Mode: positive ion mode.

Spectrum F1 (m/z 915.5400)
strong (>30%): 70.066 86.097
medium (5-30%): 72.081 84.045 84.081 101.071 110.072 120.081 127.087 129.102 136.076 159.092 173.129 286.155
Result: Low-mass fragments fit 173.129 C8H17N2O2+, 159.092 C10H11N2+, 136.076 C8H10NO+, 129.102 C6H13N2O+, 127.087 C6H11N2O+, 120.081 C8H10N+, 101.071 C4H9N2O+, 86.097 C5H12N+, 84.081 C5H10N+, 84.045 C4H6NO+, 72.081 C4H10N+, 70.066 C4H8N+. RT = 223 s

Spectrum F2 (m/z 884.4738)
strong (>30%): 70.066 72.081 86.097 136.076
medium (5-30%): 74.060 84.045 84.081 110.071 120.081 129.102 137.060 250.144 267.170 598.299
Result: Low-mass fragments fit 120.081 C8H10N+, 110.071 C5H8N3+, 86.097 C5H12N+, 84.081 C5H10N+, 84.045 C4H6NO+, 74.060 C3H8NO+, 72.081 C4H10N+, 70.066 C4H8N+. RT = 250 s

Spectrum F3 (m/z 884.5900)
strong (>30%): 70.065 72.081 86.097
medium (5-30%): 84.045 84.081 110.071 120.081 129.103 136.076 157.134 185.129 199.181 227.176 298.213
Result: Low-mass fragments fit 157.134 C8H17N2O+, 136.076 C8H10NO+, 129.103 C6H13N2O+, 120.081 C8H10N+, 110.071 C5H8N3+, 86.097 C5H12N+, 84.081 C5H10N+, 84.045 C4H6NO+, 72.081 C4H10N+, 70.065 C4H8N+. RT = 265 s

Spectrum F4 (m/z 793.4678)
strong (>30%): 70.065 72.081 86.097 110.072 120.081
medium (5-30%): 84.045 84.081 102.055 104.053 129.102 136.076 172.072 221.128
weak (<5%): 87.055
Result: Low-mass fragments fit 129.102 C6H13N2O+, 120.081 C8H10N+, 102.055 C4H8NO2+, 86.097 C5H12N+, 84.081 C5H10N+, 84.045 C4H6NO+, 72.081 C4H10N+, 70.065 C4H8N+. RT = 284 s

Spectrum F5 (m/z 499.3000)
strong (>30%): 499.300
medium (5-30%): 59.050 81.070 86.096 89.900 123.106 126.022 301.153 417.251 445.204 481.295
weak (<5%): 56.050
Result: Low-mass fragments fit 86.096 C5H12N+, 81.070 C6H9+, 59.050 C3H7O+, 56.050 C3H6N+. RT = 286 s

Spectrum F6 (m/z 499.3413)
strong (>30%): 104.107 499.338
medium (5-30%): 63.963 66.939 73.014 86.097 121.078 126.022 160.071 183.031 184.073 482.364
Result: Low-mass fragments fit 104.107 C5H14NO+, 86.097 C5H12N+. RT = 352 s

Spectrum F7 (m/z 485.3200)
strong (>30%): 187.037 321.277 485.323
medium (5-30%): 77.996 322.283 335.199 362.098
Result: Best ion formula, uncertain: C28H46NaO5+. RT = 446 s.
Peak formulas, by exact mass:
- 485.323 C28H46NaO5+ precursor
- 321.277 C19H38NaO2+
- 187.037 C9H8NaO3+

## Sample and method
Source: Mus musculus
Mass spectrometer: Q Exactive
Preparation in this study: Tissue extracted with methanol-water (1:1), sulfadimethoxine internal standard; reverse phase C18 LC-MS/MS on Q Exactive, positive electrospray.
Sample: method: reverse phase C18, positive ESI, Q Exactive; extract: methanol-water (1:1); material: colon
Project: ABX 3D Mouse Plates 1-16
